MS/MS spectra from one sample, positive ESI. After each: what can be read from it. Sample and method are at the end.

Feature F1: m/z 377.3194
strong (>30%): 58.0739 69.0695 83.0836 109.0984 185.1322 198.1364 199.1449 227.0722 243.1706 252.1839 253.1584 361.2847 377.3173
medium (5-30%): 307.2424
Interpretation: Best ion formula, uncertain: C28H41+. A better scan would help confirm this. Some main peaks are unassigned, so the spectrum may be mixed. RT 21.3 min.

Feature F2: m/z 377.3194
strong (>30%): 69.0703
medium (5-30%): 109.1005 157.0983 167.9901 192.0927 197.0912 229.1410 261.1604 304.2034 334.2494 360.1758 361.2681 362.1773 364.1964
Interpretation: Best ion formula, uncertain: C28H41+. A better scan would help confirm this. Some main peaks are unassigned, so the spectrum may be mixed. RT 21.3 min.

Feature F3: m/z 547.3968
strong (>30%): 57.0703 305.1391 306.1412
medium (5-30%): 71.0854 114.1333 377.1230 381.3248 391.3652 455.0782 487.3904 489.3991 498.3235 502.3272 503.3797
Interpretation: Tentatively Tris(2-ethylhexyl)trimellitate, CCCCC(CC)COC(=O)c1ccc(C(=O)OCC(CC)CCCC)c(C(=O)OCC(CC)CCCC)c1 or a related isomer (C33H54O6, [M+H]+). RT 21.3 min.

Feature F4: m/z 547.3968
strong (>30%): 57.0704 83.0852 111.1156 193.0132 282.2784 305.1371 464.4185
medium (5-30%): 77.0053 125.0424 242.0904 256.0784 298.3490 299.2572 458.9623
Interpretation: Likely formula C33H54O6 ([M+H]+, ion C33H55O6+). RT 21.3 min.

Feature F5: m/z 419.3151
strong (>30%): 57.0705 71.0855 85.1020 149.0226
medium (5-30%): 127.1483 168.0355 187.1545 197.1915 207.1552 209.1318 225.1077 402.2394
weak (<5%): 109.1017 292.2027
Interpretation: Likely formula C26H42O4 ([M+H]+, ion C26H43O4+). Likely class: Benzene and substituted derivatives. RT 21.3 min.
Annotated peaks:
  209.1318 = C16H17+
  149.0226 = C8H5O3+
  127.1483 = C9H19+
  85.1020 = C6H13+
  71.0855 = C5H11+
  57.0705 = C4H9+
Candidates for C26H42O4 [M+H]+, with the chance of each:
  30% Diisononyl phthalate, CC(C)CCCCCCOC(=O)c1ccccc1C(=O)OCCCCCCC(C)C
  8% Bis(3,5,5-trimethylhexyl) phthalate, CC(CCOC(=O)c1ccccc1C(=O)OCCC(C)CC(C)(C)C)CC(C)(C)C
  6% Maxacalcitol, C=C1C(=CC=C2CCCC3(C)C2CCC3C(C)OCCC(C)(C)O)CC(O)CC1O
  4% bis(2,4-dimethylheptyl) benzene-1,2-dicarboxylate, CCCC(C)CC(C)COC(=O)c1ccccc1C(=O)OCC(C)CC(C)CCC
  3% CC(C)CCCCCCCOC(=O)c1ccccc1C(=O)OCCCCCC(C)C
  49% not listed

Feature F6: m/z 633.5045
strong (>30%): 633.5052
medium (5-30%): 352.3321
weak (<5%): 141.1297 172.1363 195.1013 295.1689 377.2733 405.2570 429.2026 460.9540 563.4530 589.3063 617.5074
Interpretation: Best ion formula, uncertain: C34H69N2O8+. A better scan would help confirm this. RT 21.3 min.

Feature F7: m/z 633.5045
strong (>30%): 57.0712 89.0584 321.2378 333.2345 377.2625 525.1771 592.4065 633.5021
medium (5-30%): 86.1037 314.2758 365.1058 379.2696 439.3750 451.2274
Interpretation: Best ion formula, uncertain: C34H69N2O8+. A better scan would help confirm this. RT 21.3 min.

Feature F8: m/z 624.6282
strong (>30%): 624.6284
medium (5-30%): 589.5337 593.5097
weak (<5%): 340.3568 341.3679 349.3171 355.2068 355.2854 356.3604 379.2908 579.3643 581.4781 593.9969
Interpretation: Composition C40H82NO3+; not identified further. A better scan would help confirm this. RT 21.3 min.

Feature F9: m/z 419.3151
strong (>30%): 71.0854 149.0226
medium (5-30%): 57.0704 85.1009 86.1039 150.0269 151.0274
weak (<5%): 58.0735 124.1187 163.1322 171.1395 235.1162 277.1943 340.3619
Interpretation: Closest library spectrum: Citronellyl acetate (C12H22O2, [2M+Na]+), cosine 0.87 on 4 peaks; too weak to name it. Formula candidates: C26H43O4+ (score 0.76, explains 51%). If right, neutral C26H42O4, [M+H]+. Assuming C26H43O4+: fragment formulas: 149.0226 C8H5O3+, 85.1009 C6H13+, 71.0854 C5H11+, 57.0704 C4H9+. RT 21.3 min.

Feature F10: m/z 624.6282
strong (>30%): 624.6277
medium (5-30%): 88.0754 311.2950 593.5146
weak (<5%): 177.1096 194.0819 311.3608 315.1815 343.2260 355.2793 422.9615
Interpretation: Best ion formula, uncertain: C40H82NO3+. RT 21.3 min.
Annotated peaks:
  624.6277 = precursor
  311.2950 = C20H39O2+
  88.0754 = C4H10NO+
Candidates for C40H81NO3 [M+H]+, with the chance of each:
  22% 2-[2-hydroxyethyl(octadecyl)amino]ethyl octadecanoate, CCCCCCCCCCCCCCCCCCN(CCO)CCOC(=O)CCCCCCCCCCCCCCCCC
  78% not listed

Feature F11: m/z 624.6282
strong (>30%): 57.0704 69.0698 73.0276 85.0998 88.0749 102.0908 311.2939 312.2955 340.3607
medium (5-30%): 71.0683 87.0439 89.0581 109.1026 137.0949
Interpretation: Best ion formula, uncertain: C40H82NO3+. RT 21.3 min.
Annotated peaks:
  311.2939 = C20H39O2+
  137.0949 = C9H13O+
  87.0439 = C4H7O2+
  73.0276 = C3H5O2+
  69.0698 = C5H9+
  57.0704 = C4H9+

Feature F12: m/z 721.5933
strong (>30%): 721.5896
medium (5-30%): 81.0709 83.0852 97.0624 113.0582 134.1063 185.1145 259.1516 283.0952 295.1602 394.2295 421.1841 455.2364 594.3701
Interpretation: Low-mass fragments fit 83.0852 C6H11+. RT 21.4 min.

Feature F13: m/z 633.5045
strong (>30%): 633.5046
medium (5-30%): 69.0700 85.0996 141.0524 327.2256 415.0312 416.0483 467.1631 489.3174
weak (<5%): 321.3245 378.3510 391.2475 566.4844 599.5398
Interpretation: Best ion formula, uncertain: C34H69N2O8+. A better scan would help confirm this. RT 21.4 min.

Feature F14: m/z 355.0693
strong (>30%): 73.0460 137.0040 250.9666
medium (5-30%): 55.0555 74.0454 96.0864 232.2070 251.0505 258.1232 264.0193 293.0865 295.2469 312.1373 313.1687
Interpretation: Likely siloxane background ion. A better scan would help confirm this. RT 21.4 min.

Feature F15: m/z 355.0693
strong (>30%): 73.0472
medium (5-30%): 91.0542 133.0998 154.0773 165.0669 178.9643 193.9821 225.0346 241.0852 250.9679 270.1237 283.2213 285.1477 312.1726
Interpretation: Likely siloxane background ion. A better scan would help confirm this. RT 21.4 min.

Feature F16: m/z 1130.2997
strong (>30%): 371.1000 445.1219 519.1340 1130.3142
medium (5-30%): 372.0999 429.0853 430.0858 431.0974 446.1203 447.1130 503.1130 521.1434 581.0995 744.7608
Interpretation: Likely siloxane background ion. A better scan would help confirm this. RT 21.4 min.

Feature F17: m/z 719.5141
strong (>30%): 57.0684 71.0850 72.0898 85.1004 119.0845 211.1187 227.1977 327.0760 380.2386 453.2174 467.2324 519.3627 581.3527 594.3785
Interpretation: Best ion formula, uncertain: C46H72O4P+. A better scan would help confirm this. RT 21.4 min.

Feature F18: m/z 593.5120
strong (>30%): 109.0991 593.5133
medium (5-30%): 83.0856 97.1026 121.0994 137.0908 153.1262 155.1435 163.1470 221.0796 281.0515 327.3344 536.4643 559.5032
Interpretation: Best ion formula, uncertain: C37H69O5+. RT 21.4 min.

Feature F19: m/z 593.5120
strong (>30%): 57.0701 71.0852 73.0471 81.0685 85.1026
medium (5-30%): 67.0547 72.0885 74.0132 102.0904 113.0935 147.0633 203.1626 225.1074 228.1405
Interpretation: Best ion formula, uncertain: C37H69O5+. RT 21.4 min.

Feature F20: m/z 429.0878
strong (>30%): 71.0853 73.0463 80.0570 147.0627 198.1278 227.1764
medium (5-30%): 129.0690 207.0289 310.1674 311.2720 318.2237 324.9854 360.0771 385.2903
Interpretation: Likely siloxane background ion. A better scan would help confirm this. RT 21.4 min.

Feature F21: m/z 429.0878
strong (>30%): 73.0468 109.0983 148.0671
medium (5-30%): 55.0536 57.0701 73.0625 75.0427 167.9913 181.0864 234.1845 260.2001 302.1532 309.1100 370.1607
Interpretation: Likely siloxane background ion. A better scan would help confirm this. RT 21.4 min.

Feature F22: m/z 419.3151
strong (>30%): 57.0690 71.0855 85.1009 149.0231
medium (5-30%): 150.0269 153.0864 167.0323 181.0999 335.1864 345.1536 363.0239 381.2747
weak (<5%): 58.0740 97.1023
Interpretation: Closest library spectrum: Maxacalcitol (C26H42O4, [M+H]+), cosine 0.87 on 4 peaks; too weak to name it. Formula candidates: C26H43O4+ (score 0.80, explains 52%). If right, neutral C26H42O4, [M+H]+. Assuming C26H43O4+: assigned ions: 181.0999 C14H13+, 149.0231 C8H5O3+, 85.1009 C6H13+, 71.0855 C5H11+, 57.0690 C4H9+. RT 21.4 min.

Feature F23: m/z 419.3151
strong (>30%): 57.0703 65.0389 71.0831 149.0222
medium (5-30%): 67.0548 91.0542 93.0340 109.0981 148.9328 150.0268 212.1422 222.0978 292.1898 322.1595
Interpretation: Tentatively Diisononyl phthalate, CC(C)CCCCCCOC(=O)c1ccccc1C(=O)OCCCCCCC(C)C or a related isomer (C26H42O4, [M+H]+). RT 21.4 min.
Annotated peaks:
  149.0222 = C8H5O3+
  93.0340 = C6H5O+
  91.0542 = C7H7+
  67.0548 = C5H7+
  65.0389 = C5H5+
  57.0703 = C4H9+
Candidates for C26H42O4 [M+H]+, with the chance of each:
  57% Diisononyl phthalate, CC(C)CCCCCCOC(=O)c1ccccc1C(=O)OCCCCCCC(C)C
  6% CC(C)CCCCCCCOC(=O)c1ccccc1C(=O)OCCCCCC(C)C
  5% Dinonyl phthalate, CCCCCCCCCOC(=O)c1ccccc1C(=O)OCCCCCCCCC
  5% Bis(3,5,5-trimethylhexyl) phthalate, CC(CCOC(=O)c1ccccc1C(=O)OCCC(C)CC(C)(C)C)CC(C)(C)C
  4% CC(C)CCCCCCCCOC(=O)c1ccccc1C(=O)OCCCCC(C)C
  23% not listed

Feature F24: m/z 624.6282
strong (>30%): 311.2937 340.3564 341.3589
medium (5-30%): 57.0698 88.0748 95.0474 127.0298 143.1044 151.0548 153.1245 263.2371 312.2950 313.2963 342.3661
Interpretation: Tentatively 2-[2-hydroxyethyl(octadecyl)amino]ethyl octadecanoate, CCCCCCCCCCCCCCCCCCN(CCO)CCOC(=O)CCCCCCCCCCCCCCCCC or a related isomer (C40H81NO3, [M+H]+). RT 21.4 min.
Annotated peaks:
  340.3564 = C22H46NO+
  311.2937 = C20H39O2+
  263.2371 = C18H31O+
  88.0748 = C4H10NO+
  57.0698 = C4H9+
Candidates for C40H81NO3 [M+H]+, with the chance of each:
  66% 2-[2-hydroxyethyl(octadecyl)amino]ethyl octadecanoate, CCCCCCCCCCCCCCCCCCN(CCO)CCOC(=O)CCCCCCCCCCCCCCCCC
  34% not listed

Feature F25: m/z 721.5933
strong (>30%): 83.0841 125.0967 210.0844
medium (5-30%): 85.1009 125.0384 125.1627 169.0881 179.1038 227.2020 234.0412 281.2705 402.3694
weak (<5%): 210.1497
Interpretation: Low-mass fragments fit 125.0967 C8H13O+, 85.1009 C6H13+. RT 21.4 min.

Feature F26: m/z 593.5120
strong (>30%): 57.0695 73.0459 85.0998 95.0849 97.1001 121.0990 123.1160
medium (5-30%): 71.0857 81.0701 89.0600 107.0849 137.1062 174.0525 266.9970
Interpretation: Best ion formula, uncertain: C37H69O5+. RT 21.4 min.
Annotated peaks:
  123.1160 = C9H15+
  107.0849 = C8H11+
  97.1001 = C7H13+
  95.0849 = C7H11+
  81.0701 = C6H9+
  71.0857 = C5H11+
  57.0695 = C4H9+

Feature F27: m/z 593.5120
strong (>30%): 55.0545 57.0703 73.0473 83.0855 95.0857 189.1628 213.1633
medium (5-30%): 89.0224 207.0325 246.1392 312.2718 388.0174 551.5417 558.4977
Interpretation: Low-mass fragments fit 95.0857 C7H11+, 89.0224 C3H5O3+, 83.0855 C6H11+, 57.0703 C4H9+, 55.0545 C4H7+. RT 21.4 min.

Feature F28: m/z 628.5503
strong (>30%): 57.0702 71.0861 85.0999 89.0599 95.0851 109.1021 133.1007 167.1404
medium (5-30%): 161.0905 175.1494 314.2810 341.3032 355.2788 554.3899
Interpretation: Best ion formula, uncertain: C37H74NO6+. RT 21.4 min.

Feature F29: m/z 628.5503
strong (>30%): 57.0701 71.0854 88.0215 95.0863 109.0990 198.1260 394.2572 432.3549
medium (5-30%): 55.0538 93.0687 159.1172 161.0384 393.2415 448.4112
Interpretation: Best ion formula, uncertain: C37H74NO6+. RT 21.4 min.

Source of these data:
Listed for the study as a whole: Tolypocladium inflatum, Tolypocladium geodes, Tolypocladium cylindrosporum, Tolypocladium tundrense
Acquired on: 6545 Q-TOF LC/MS
Preparation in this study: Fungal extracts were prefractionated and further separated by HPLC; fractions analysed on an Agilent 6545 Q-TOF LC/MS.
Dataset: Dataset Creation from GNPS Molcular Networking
Keywords: fungi, peptaibols, peptaibiotics, tolypocladamide
Accession: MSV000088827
